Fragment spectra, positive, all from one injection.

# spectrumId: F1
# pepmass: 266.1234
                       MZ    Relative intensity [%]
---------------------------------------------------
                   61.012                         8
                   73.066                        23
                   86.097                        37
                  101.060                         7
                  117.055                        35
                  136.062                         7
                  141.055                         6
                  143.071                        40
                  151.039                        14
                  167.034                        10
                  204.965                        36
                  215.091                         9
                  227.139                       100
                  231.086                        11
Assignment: Neutral losses: H2O + NH3 to 231.086. Ion formula probably C10H20NO7+. Another ion of the same compound would help confirm this. (p = 0.76). tR 158 s.

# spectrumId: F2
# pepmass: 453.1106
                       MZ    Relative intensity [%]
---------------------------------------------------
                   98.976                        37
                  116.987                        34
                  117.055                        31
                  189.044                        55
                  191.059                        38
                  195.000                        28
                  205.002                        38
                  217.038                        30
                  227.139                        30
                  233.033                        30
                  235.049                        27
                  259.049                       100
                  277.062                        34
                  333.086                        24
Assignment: By mass alone: 117.055 C5H9O3+. tR 159 s.

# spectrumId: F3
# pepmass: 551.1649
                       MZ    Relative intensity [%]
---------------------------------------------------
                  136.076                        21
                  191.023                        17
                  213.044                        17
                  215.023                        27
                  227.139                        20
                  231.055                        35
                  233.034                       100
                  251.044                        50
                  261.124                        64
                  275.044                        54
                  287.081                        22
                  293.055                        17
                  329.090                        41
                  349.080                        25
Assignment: No confident match or formula. tR 159 s.

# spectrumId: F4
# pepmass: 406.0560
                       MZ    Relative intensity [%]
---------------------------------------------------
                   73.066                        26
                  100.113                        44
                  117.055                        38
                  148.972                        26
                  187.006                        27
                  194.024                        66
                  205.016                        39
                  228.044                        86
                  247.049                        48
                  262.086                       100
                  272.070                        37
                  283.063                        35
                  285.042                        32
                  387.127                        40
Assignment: By mass alone: 117.055 C5H9O3+, 100.113 C6H14N+, 73.066 C4H9O+. Formula candidates: C13H16N3O10S+ (score 0.09, explains 95%). tR 159 s.

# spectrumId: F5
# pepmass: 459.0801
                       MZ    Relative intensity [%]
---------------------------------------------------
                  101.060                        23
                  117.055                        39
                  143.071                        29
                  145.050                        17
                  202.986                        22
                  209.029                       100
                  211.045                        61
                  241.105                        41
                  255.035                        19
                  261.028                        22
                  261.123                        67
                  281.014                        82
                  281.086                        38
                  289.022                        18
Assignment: By mass alone: 117.055 C5H9O3+, 101.060 C5H9O2+. tR 160 s.

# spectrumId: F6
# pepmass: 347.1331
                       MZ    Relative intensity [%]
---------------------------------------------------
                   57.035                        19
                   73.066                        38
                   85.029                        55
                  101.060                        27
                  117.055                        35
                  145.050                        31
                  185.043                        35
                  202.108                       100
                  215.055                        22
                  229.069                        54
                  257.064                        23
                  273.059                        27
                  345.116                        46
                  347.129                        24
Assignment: Fragment formulas: 85.029 C4H5O2+, 73.066 C4H9O+. C15H23O9+; most likely C15H22O9 as [M+H]+. No structure assigned. tR 160 s.

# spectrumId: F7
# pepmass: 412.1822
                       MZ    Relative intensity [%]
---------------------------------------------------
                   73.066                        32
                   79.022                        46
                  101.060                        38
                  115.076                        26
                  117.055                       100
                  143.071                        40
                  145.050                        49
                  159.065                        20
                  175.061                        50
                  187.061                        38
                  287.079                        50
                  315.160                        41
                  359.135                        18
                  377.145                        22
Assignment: Neutral losses: H2O + NH3 to 377.145. Peaks explained: 175.061 C7H11O5+, 145.050 C6H9O4+, 117.055 C5H9O3+. Ion formula probably C16H30NO11+. (p = 0.53). tR 160 s.

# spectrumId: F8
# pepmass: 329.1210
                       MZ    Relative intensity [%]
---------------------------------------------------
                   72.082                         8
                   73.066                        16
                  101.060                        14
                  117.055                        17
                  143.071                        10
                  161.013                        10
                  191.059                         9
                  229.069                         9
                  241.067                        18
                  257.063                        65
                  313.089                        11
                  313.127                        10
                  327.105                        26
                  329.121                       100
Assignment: Fragment formulas: 313.089 C12H18NaO8+, 257.063 C9H14NaO7+, 229.069 C8H14NaO6+, 117.055 C5H9O3+, 101.060 C5H9O2+, 73.066 C4H9O+. Ion formula probably C13H22NaO8+. (p = 0.53). tR 161 s.

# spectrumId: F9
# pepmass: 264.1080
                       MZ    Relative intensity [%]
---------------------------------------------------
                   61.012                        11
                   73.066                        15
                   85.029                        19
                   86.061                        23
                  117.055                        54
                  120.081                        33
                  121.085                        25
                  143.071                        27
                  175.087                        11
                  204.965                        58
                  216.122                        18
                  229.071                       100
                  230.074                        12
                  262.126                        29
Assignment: Neutral losses: H2O + NH3 to 229.071. Fragment formulas: 229.071 C10H13O6+, 117.055 C5H9O3+, 85.029 C4H5O2+, 73.066 C4H9O+. Ion formula probably C10H18NO7+. (p = 0.82). tR 161 s.

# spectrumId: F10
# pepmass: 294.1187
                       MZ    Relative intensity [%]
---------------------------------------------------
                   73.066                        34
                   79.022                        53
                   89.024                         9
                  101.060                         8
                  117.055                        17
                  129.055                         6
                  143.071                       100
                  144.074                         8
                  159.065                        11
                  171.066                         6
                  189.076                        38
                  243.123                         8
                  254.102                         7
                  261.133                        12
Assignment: C11H20NO8+; most likely C11H16O8 as [M+NH4]+. No structure assigned. (p = 0.75). tR 164 s.

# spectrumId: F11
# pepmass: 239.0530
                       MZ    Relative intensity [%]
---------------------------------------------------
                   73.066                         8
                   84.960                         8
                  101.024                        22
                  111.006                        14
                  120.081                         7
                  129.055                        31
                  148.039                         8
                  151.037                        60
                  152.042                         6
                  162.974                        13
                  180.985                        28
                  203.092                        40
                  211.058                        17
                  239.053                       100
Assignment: Neutral losses: CO to 211.058. By mass alone: 101.024 C4H5O3+, 73.066 C4H9O+. tR 164 s.

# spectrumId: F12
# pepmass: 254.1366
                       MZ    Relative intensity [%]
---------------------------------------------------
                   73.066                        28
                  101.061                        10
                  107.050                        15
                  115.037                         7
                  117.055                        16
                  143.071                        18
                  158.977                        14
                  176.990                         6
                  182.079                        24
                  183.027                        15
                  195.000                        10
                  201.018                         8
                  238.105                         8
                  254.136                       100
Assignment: By mass alone: 117.055 C5H9O3+, 101.061 C5H9O2+, 73.066 C4H9O+. tR 165 s.

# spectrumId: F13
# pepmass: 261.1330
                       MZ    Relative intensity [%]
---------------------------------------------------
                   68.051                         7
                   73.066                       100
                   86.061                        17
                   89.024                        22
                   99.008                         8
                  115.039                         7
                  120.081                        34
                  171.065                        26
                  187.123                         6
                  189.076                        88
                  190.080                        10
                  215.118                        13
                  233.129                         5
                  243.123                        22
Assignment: Neutral losses: H2O to 243.123. By mass alone: 120.081 C8H10N+, 89.024 C3H5O3+, 73.066 C4H9O+. tR 166 s.

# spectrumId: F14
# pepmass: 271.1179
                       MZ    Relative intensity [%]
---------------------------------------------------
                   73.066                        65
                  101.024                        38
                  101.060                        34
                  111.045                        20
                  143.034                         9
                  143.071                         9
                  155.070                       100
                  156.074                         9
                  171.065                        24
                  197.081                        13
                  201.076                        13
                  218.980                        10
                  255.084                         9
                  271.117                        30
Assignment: Ion formula probably C13H19O6+. Another ion of the same compound would help confirm this. (p = 0.72). tR 166 s.

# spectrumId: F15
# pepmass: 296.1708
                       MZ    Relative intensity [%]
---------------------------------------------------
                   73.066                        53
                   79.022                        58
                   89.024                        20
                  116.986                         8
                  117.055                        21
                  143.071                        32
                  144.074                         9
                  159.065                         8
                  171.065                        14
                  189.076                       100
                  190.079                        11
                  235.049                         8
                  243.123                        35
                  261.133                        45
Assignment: Neutral losses: H2O + NH3 to 261.133. C12H26NO7+; most likely C12H22O7 as [M+NH4]+. No structure assigned. (p = 0.84). tR 167 s.

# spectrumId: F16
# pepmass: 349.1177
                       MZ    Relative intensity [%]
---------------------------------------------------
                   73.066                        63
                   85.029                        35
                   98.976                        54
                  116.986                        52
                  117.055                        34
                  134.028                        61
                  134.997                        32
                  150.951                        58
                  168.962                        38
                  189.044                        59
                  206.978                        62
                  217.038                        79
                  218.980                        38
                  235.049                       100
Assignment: By mass alone: 117.055 C5H9O3+, 85.029 C4H5O2+, 73.066 C4H9O+. tR 169 s.

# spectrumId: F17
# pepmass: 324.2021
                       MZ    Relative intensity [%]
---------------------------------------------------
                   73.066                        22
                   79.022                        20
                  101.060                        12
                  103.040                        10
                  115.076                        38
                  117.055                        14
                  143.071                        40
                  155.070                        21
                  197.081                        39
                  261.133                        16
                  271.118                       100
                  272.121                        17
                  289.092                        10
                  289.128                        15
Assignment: By mass alone: 117.055 C5H9O3+, 101.060 C5H9O2+, 73.066 C4H9O+. tR 169 s.

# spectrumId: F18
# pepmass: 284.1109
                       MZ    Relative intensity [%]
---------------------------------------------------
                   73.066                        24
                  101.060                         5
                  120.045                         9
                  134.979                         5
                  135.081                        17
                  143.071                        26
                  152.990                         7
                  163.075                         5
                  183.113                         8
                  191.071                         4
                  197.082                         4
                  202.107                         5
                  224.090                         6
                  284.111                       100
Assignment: Neutral losses: C2H4O2 to 224.090. By mass alone: 73.066 C4H9O+. Formula candidates: C13H18NO6+ (score 0.13, explains 74%). tR 170 s.

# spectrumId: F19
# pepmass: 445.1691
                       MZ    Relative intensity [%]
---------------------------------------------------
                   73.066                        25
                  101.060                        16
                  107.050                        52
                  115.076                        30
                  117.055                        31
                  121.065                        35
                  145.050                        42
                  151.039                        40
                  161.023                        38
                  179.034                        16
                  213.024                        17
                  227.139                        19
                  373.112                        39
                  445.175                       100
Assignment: Neutral losses: C12H20O10 to 121.065. By mass alone: 117.055 C5H9O3+, 73.066 C4H9O+. tR 170 s.

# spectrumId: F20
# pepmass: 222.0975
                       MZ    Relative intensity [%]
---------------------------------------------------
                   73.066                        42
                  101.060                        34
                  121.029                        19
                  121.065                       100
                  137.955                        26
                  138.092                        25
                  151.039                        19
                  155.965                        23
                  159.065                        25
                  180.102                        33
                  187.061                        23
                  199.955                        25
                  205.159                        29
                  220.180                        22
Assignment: Neutral losses: H2O + NH3 to 187.061. Ion formula probably C8H16NO6+. tR 172 s.

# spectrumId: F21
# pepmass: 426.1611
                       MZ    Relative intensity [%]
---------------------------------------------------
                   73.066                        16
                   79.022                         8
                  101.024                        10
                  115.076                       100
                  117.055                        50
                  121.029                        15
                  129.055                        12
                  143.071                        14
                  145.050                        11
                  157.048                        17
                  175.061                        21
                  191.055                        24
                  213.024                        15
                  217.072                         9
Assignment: C16H28NO12+; most likely C16H24O12 as [M+NH4]+. No structure assigned. (p = 0.82). tR 172 s.

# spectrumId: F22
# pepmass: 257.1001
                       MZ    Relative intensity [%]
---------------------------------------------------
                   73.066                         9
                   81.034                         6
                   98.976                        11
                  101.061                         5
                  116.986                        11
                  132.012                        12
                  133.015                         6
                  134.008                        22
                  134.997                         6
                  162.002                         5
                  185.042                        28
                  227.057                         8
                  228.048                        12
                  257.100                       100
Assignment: By mass alone: 101.061 C5H9O2+, 81.034 C5H5O+, 73.066 C4H9O+. tR 174 s.

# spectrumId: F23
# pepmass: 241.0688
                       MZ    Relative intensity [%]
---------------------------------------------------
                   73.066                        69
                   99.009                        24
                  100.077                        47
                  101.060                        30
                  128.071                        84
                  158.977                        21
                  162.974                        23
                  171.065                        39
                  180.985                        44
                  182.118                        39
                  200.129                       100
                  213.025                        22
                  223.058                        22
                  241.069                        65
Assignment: By mass alone: 101.060 C5H9O2+, 99.009 C4H3O3+, 73.066 C4H9O+. tR 175 s.

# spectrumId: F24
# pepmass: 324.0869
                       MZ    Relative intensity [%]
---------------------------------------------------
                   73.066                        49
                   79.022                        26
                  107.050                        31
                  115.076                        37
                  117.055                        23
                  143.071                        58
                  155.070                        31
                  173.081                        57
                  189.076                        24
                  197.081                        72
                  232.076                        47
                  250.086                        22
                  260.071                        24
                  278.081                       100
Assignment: Neutral losses: CH2O2 to 278.081, CH2O2 + H2O to 260.071, C2H2O3 to 250.086. By mass alone: 117.055 C5H9O3+, 73.066 C4H9O+. Formula candidates: C15H15FNO6+ (score 0.43, explains 88%); C10H18N3O7S+ (score 0.16, explains 93%). tR 178 s.

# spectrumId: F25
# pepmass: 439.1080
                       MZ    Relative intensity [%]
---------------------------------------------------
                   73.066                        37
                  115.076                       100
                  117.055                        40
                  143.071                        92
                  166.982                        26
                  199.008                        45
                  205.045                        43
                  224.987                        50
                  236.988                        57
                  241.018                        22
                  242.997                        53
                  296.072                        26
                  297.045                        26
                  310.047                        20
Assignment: By mass alone: 117.055 C5H9O3+, 73.066 C4H9O+. tR 178 s.

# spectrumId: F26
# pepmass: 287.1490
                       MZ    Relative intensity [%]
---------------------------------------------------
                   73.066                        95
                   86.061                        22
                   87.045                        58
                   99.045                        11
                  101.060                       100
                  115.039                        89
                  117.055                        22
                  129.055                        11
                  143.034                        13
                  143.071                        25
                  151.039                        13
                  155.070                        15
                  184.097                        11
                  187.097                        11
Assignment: By mass alone: 115.039 C5H7O3+, 101.060 C5H9O2+, 73.066 C4H9O+. tR 178 s.

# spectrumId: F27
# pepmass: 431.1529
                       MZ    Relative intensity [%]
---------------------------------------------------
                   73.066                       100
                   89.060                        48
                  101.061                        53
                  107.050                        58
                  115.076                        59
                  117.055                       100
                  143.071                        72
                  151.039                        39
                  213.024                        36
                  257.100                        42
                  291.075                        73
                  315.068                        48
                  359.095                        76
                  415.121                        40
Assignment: Neutral losses: C12H20O10 to 107.050. By mass alone: 117.055 C5H9O3+, 101.061 C5H9O2+, 73.066 C4H9O+. tR 179 s.

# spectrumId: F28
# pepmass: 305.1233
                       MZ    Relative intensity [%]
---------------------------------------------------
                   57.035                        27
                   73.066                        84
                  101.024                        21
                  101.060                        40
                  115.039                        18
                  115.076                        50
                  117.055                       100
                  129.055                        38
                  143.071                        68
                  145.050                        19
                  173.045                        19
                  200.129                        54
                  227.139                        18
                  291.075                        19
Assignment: By mass alone: 117.055 C5H9O3+, 101.060 C5H9O2+, 73.066 C4H9O+. Formula candidates: C14H17N4O4+ (score 0.13, explains 89%). tR 179 s.

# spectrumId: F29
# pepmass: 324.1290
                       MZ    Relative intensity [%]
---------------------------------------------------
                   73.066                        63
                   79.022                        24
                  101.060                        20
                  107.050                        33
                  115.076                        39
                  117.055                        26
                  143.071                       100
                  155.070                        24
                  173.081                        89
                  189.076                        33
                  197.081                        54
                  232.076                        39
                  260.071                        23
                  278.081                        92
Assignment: C12H22NO9+; most likely C12H18O9 as [M+NH4]+. No structure assigned. (p = 0.82). tR 179 s.

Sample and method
Organism or sample type: Fusarium fujikuroi
Acquired on: Q Exactive
Material: culture extract
Treatment: conditioned medium of R. solanacearum ΔrmyA mutant (no ralsolamycin)
Medium: high-nitrogen ICI medium (60 mM NH4NO3)
Dataset: Fusarium
Repository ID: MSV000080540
